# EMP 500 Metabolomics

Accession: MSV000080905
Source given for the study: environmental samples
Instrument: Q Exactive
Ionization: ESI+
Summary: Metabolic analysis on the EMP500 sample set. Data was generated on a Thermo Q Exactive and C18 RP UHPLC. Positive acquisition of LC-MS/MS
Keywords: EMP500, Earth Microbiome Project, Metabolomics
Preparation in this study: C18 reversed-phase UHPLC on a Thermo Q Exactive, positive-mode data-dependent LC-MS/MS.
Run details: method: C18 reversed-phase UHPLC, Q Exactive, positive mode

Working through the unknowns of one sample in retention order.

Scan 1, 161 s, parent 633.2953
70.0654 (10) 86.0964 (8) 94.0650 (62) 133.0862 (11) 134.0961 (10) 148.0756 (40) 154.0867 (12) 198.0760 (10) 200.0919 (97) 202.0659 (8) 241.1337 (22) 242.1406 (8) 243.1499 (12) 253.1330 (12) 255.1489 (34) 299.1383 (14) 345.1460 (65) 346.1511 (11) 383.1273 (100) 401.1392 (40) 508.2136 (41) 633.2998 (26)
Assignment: Candidate ion formulas, none certain: C39H41N2O6+ (100% of fragment height). By mass alone: 154.0867 C8H12NO2+, 134.0961 C9H12N+, 133.0862 C6H13O3+, 94.0650 C6H8N+, 86.0964 C5H12N+, 70.0654 C4H8N+.

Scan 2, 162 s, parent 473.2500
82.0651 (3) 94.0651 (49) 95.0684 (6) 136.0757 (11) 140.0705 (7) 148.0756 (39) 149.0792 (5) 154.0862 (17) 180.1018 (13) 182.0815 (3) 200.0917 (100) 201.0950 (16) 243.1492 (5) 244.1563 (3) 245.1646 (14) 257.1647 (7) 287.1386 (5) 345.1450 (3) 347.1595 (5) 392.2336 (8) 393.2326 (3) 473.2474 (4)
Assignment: By mass alone: 154.0862 C8H12NO2+, 140.0705 C7H10NO2+, 136.0757 C8H10NO+, 94.0651 C6H8N+.

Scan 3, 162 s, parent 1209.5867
134.0970 (5)[C9H12N+] 148.0758 (7)[C9H10NO+] 154.0867 (17)[C8H12NO2+] 177.9649 (5) 198.0760 (27)[C9H12NO4+] 241.1334 (5)[C15H17N2O+] 243.1494 (27)[C15H19N2O+] 253.1328 (6)[C16H17N2O+] 254.1385 (5)[C13H20NO4+] 255.1490 (93)[C16H19N2O+] 299.1348 (6) 301.1528 (23)[C13H17N8O+] 304.0237 (5) 345.1444 (100) 346.1487 (25) 466.2349 (43) 528.0496 (5) 587.2879 (21) 594.4712 (5) 743.1475 (5) 780.7463 (5) 1139.6699 (6)
Assignment: Ion C66H81N8O14+, likely [2M+H]+ of C33H40N4O7; structure open. This ion alone may not settle the call.

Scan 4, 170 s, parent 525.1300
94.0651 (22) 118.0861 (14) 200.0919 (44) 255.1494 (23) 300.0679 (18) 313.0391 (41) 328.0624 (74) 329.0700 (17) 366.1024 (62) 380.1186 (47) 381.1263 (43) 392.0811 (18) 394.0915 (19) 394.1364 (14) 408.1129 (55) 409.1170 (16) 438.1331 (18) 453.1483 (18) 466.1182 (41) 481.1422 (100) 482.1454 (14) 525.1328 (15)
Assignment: Losses from the precursor: CO2 to 481.1422. By mass alone: 118.0861 C5H12NO2+, 94.0651 C6H8N+.

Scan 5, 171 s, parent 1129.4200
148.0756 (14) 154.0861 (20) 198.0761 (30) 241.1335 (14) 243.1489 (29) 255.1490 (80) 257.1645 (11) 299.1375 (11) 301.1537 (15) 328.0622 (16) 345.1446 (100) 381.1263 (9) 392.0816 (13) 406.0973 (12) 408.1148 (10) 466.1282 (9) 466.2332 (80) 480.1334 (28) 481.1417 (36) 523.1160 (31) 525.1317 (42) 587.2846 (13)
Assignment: By mass alone: 154.0861 C8H12NO2+.

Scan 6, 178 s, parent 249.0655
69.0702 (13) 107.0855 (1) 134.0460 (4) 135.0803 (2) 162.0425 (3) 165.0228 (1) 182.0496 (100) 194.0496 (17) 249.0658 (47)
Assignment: Best ion formula, uncertain: C15H9N2O2+. This ion alone may not settle the call. Much of the strong signal is not assigned to this ion.

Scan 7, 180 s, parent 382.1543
69.0700 (2) 73.0288 (1) 182.0495 (58)[C6H8N5S+] 183.0520 (2) 194.0494 (24)[C7H8N5S+] 195.0522 (1) 200.0919 (1) 250.1119 (100)[C11H16N5S+] 251.1146 (7) 256.0490 (3) 382.1545 (44)[C16H24N5O4S+ precursor]
Assignment: Likely CSc1nc(NCC=C(C)C)c2ncn(C3OC(CO)C(O)C3O)c2n1 (C16H23N5O4S, [M+H]+).
Ranked candidates for C16H23N5O4S [M+H]+: CSc1nc(NCC=C(C)C)c2ncn(C3OC(CO)C(O)C3O)c2n1, p=0.75; something else, p=0.25

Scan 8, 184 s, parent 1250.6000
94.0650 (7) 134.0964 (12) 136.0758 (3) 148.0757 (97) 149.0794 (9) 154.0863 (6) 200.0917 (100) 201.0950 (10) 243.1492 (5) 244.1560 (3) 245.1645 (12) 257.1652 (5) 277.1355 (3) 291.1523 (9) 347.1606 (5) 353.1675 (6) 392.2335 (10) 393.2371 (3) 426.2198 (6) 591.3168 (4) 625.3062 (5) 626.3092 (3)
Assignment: By mass alone: 154.0863 C8H12NO2+, 134.0964 C9H12N+, 94.0650 C6H8N+.
